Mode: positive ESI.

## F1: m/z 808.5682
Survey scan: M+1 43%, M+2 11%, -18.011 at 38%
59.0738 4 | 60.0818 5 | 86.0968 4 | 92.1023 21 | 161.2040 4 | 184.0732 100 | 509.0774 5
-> Tentatively CCCCCCCCCCCCCCCC(=O)OCC(COP(=O)([O-])OCC[N+](C)(C)C)OC(=O)CCCCCCCC1OOC(CCCCCCCC)O1 or a related isomer (C42H82NO11P, [M+H]+). Likely class: Glycerophospholipids. (p = 0.65). Observed at 169 s. CE 30.
Structure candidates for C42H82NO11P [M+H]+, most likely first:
CCCCCCCCCCCCCCCC(=O)OCC(COP(=O)([O-])OCC[N+](C)(C)C)OC(=O)CCCCCCCC1OOC(CCCCCCCC)O1, p=65%
other, p=35%
Assigned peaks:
60.0818 = C3H10N+
184.0732 = C5H15NO4P+

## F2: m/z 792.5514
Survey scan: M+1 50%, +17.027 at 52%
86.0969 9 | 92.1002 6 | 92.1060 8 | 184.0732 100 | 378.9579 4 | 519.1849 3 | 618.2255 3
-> Tentative composition C45H79NO8P+. Likely class: Glycerophospholipids. (p = 0.82). Observed at 170 s. CE 30.
Assigned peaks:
86.0969 = C5H12N+
184.0732 = C5H15NO4P+

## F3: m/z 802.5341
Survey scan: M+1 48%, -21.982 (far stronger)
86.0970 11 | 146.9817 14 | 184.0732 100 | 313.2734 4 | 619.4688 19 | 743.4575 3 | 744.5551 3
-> Tentative composition C44H78NNaO8P+. Likely class: Glycerophospholipids. (p = 0.87). Observed at 170 s. CE 30.
Assigned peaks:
86.0970 = C5H12N+
146.9817 = C2H5NaO4P+
619.4688 = C32H69NaO7P+

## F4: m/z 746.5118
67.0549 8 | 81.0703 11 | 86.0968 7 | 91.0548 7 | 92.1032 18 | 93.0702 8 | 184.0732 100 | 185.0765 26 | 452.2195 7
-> No formula scored well. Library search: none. The spectrum may be mixed. Observed at 173 s. CE 30.

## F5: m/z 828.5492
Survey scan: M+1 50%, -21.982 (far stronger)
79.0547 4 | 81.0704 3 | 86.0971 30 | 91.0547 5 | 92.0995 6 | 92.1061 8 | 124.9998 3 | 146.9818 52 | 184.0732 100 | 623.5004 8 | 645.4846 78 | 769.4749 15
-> Tentative composition C46H80NNaO8P+. Likely class: Glycerophospholipids. (p = 0.63). Observed at 173 s. CE 30.
Assigned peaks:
86.0971 = C5H12N+
91.0547 = C7H7+
146.9818 = C2H5NaO4P+
623.5004 = C39H68NaO4+
645.4846 = C34H71NaO7P+

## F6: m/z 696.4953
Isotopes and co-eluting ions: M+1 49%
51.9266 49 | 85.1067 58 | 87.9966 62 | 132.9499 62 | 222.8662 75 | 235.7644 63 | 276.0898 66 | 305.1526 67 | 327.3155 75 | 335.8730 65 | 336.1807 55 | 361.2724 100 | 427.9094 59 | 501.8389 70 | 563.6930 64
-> Tentative composition C39H71NO7P+. Some main peaks are unassigned, so the spectrum may be mixed. Observed at 174 s. CE 30.

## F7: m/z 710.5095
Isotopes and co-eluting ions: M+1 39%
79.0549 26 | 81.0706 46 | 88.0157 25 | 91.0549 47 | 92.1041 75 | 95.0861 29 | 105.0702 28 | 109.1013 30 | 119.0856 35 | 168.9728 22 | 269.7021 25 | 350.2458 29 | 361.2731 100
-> Tentative composition C40H73NO7P+. Likely class: Glycerophospholipids. (p = 0.77). Observed at 176 s. CE 30.
Assigned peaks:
79.0549 = C6H7+
81.0706 = C6H9+
91.0549 = C7H7+
95.0861 = C7H11+
105.0702 = C8H9+
109.1013 = C8H13+
119.0856 = C9H11+
350.2458 = C17H37NO4P+

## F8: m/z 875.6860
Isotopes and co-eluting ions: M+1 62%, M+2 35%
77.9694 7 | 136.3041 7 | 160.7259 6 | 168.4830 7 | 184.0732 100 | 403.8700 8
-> A weak lead: PC 40:2;O, C48H92NO9P, [M+NH4]+. This scan alone may not settle the call. (p = 0.69). Observed at 176 s. CE 30.
Assigned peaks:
184.0732 = C5H15NO4P+

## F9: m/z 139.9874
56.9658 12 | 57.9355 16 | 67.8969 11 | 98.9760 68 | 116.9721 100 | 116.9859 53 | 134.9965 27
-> Reads as inorganic or metal-containing ion. (p = 0.80). Observed at 177 s. CE 30.

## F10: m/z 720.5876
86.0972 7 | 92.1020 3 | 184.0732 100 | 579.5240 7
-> Probably PC O-32:0, C40H82NO7P, as [M+H]+. (p = 0.85) The spectrum may be mixed. Observed at 184 s. CE 30.
Assigned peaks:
86.0972 = C5H12N+
184.0732 = C5H15NO4P+

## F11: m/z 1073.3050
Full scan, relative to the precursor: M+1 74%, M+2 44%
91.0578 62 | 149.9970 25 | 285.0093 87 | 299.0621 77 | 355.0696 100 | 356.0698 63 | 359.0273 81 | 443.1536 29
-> Reads as siloxane background ion. (p = 0.95). Observed at 184 s. CE 30.

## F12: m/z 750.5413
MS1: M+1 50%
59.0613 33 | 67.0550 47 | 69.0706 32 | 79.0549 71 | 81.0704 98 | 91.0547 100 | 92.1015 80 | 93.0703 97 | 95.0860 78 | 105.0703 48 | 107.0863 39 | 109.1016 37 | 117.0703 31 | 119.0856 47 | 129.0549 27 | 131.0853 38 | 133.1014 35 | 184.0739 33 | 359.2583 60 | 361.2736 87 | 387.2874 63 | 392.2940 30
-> Probably PE O-36:3, C41H78NO7P, as [M+Na]+. Another ion of the same compound would help confirm this. (p = 0.90). Observed at 186 s. CE 30.
Assigned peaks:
67.0550 = C5H7+
69.0706 = C5H9+
79.0549 = C6H7+
81.0704 = C6H9+
91.0547 = C7H7+
93.0703 = C7H9+
95.0860 = C7H11+
105.0703 = C8H9+
107.0863 = C8H11+
109.1016 = C8H13+
117.0703 = C9H9+
119.0856 = C9H11+
129.0549 = C6H9O3+
131.0853 = C10H11+
133.1014 = C10H13+
359.2583 = C23H35O3+
387.2874 = C23H40NaO3+

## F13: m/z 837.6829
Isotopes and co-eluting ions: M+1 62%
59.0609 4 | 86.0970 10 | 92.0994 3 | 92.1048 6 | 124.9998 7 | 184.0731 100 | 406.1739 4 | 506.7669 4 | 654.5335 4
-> Tentative composition C47H95N2NaO6P+. (p = 0.65). Observed at 190 s. CE 30.
Assigned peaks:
86.0970 = C5H12N+

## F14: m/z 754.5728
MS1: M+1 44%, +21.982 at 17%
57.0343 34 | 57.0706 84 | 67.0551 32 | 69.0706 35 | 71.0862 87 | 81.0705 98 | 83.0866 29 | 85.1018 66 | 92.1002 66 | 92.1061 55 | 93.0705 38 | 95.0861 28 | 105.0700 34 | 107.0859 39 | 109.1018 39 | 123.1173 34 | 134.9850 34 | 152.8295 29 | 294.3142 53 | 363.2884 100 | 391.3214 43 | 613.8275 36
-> Tentative composition C43H81NO7P+. (p = 0.51). Observed at 191 s. CE 30.
Assigned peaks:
57.0343 = C3H5O+
57.0706 = C4H9+
67.0551 = C5H7+
69.0706 = C5H9+
71.0862 = C5H11+
81.0705 = C6H9+
83.0866 = C6H11+
85.1018 = C6H13+
93.0705 = C7H9+
95.0861 = C7H11+
105.0700 = C8H9+
107.0859 = C8H11+
109.1018 = C8H13+
123.1173 = C9H15+
134.9850 = C3H4O4P+
391.3214 = C25H43O3+

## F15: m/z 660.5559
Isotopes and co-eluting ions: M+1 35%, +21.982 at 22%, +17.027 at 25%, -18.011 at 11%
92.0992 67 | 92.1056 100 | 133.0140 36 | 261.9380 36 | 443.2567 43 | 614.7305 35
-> Tentative composition C39H75NNaO5+. Another ion of the same compound would help confirm this. Some main peaks are unassigned, so the spectrum may be mixed. Observed at 193 s. CE 30.

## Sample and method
Source: Homo sapiens
Mass spectrometer: Thermo Q Exactive Orbitrap
Run details: extract: MeOH:MeCN:H2O (5:3:2); material: cultured CD34+-derived reticulocytes; method: lipidomics, positive mode
Study: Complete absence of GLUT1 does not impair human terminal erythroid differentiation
